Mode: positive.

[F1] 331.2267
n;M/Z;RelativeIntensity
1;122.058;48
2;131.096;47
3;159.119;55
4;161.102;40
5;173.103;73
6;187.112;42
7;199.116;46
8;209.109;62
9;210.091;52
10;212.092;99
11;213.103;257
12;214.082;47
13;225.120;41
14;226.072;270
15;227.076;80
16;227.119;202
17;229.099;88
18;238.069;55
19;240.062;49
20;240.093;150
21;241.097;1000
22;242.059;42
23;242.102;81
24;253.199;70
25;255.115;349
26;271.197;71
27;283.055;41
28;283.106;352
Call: Best ion formula, uncertain: C21H31O3+. This scan alone may not settle the call. Much of the strong signal is not assigned to this ion. Observed at 221 s.

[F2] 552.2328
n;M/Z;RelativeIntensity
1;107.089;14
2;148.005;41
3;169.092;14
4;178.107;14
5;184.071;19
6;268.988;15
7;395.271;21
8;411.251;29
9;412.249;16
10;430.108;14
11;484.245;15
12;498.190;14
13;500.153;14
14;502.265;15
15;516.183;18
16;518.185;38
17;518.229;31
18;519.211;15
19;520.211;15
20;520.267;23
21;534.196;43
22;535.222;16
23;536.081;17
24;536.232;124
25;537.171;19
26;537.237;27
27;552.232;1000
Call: Best ion formula, uncertain: C27H35N3NaO8+. This scan alone may not settle the call. Observed at 254 s.

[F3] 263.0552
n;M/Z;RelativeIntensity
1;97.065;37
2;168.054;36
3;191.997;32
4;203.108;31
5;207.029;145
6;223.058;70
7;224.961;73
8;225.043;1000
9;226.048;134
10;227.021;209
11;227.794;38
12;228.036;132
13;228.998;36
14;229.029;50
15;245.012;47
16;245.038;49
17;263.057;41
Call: Likely siloxane background ion. (p = 0.95). Observed at 281 s.

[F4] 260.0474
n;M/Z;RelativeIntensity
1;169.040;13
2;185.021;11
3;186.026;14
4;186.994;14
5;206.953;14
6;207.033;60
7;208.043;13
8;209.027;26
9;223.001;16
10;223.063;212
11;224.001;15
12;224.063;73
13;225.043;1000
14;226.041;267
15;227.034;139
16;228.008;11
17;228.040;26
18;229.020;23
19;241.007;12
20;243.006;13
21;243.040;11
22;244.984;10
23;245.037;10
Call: Likely siloxane background ion. (p = 0.95). Observed at 281 s.

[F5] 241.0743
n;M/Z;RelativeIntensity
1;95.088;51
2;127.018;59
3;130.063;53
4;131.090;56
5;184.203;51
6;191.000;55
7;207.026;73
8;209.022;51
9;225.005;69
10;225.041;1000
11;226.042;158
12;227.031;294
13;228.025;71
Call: Likely siloxane background ion. (p = 0.95). Observed at 282 s.

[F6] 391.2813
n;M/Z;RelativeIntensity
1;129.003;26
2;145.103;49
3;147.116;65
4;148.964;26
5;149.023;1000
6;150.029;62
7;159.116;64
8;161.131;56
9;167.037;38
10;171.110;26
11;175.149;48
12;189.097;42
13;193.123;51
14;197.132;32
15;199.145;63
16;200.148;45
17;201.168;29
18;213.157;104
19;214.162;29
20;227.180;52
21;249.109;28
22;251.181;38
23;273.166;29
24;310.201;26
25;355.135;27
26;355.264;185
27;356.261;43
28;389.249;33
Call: Ion C24H39O4+, likely [M+H]+ of C24H38O4; structure open. Likely class: Benzene and substituted derivatives. (p = 0.87). Observed at 298 s.
Assigned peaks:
  355.264 C24H35O2+ loss of 2 H2O
  227.180 C17H23+
  193.123 C12H17O2+
  175.149 C13H19+
  161.131 C12H17+
  159.116 C12H15+
  149.023 C8H5O3+
  147.116 C11H15+

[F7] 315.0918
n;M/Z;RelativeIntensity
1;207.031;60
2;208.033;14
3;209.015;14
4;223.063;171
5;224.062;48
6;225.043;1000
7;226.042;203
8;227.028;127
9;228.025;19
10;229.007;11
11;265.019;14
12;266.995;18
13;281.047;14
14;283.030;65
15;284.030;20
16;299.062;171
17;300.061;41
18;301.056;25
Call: Likely siloxane background ion. (p = 0.95). Observed at 341 s.

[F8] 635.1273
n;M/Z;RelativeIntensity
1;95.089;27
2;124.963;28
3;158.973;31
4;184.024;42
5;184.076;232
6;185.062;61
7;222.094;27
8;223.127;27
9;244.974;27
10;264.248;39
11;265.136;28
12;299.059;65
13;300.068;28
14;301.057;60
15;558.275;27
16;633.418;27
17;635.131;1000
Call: Likely siloxane background ion. This scan alone may not settle the call. (p = 0.93). Observed at 436 s.

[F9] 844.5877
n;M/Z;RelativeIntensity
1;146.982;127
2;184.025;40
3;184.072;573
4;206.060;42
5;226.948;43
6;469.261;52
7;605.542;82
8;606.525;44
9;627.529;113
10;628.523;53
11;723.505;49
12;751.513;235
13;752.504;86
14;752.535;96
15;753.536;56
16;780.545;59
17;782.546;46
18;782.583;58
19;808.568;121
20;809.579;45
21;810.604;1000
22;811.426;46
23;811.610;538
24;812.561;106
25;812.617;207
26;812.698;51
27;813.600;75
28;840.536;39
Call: Neutral losses: CH4O to 812.561, H2S to 810.604, 2 H2O to 808.568. Observed at 511 s.

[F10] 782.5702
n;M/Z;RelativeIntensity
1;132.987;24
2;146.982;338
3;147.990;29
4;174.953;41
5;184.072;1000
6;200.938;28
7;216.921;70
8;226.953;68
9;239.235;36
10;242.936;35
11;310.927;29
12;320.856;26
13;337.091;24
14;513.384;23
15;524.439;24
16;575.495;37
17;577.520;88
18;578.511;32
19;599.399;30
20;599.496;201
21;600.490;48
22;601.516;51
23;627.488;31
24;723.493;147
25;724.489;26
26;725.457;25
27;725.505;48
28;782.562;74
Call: Best ion formula, uncertain: C42H82NNaO8P+. (p = 0.64). Observed at 560 s.
Assigned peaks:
  782.562 C42H82NNaO8P+ precursor
  725.505 C39H75NaO8P+ loss of C3H7N
  723.493 C39H73NaO8P+ loss of C3H9N
  146.982 C2H5NaO4P+

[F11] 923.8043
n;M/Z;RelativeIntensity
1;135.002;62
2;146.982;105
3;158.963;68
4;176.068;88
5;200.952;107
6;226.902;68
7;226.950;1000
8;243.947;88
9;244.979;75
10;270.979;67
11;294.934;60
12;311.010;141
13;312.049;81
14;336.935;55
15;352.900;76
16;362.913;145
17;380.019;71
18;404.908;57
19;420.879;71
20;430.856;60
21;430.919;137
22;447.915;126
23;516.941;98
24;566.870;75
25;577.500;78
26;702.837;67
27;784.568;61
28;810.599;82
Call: Likely salt cluster ion: C13H16NO24Na12K2+. This scan alone may not settle the call. (p = 0.63). Observed at 670 s.

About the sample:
Source given for the study: animalia
Mass spectrometer: maXis
Preparation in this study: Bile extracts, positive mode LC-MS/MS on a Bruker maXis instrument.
Method: positive mode LC-MS/MS, maXis
Material: bile
Title: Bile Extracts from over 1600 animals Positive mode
Tags: Bile Acids, Animals, Bile Salts
